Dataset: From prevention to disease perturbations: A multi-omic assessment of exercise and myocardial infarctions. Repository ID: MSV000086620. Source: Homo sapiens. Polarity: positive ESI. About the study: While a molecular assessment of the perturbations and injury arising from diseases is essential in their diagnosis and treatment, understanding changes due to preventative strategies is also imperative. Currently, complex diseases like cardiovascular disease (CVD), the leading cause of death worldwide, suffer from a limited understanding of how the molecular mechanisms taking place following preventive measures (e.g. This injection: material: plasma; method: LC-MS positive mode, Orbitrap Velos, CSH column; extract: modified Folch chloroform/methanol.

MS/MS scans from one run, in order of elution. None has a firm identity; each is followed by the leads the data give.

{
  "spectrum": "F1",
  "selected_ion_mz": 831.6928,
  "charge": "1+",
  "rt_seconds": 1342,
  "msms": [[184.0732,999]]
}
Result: C47H96N2O7P+; most likely C47H95N2O7P as [M+H]+. No structure assigned.
Annotated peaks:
- 184.0732 = C5H15NO4P+

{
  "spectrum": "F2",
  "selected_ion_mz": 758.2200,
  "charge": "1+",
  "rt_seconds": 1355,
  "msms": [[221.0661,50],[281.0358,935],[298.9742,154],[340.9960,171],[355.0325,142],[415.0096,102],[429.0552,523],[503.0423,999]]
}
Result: Reads as siloxane background ion. A better scan would help confirm this.

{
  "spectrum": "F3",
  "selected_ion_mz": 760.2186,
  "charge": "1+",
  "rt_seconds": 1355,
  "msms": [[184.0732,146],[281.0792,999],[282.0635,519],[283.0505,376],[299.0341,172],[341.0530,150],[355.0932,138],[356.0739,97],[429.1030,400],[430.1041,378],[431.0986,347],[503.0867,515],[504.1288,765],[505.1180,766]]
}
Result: Reads as siloxane background ion. A better scan would help confirm this.

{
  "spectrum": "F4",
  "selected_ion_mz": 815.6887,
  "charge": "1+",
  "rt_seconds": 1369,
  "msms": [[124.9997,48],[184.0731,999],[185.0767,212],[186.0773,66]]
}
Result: A weak lead: SM 42:2;O2, C47H93N2O6P, [M+H]+. The selected precursor is its M+2 isotope peak.

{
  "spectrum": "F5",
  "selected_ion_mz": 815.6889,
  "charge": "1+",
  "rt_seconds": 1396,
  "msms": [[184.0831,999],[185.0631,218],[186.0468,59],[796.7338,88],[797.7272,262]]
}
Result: A weak lead: SM 42:2;O2, C47H93N2O6P, [M+H]+. The selected precursor is its M+2 isotope peak.

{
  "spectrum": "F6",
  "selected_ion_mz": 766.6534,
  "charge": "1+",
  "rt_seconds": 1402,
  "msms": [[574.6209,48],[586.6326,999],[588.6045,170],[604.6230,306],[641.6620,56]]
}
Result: The ion is C46H88NO7+. A better scan would help confirm this.

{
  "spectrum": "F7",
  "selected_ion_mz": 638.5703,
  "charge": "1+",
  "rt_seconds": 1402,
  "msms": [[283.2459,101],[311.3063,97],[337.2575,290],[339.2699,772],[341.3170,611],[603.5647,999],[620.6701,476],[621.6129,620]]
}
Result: Best ion formula, uncertain: C39H76NO5+. A better scan would help confirm this. Some main peaks are unassigned, so the spectrum may be mixed.

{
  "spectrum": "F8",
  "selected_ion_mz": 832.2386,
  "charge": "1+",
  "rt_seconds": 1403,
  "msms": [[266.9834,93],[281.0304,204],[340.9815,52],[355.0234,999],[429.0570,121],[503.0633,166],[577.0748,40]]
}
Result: Reads as siloxane background ion. A better scan would help confirm this.
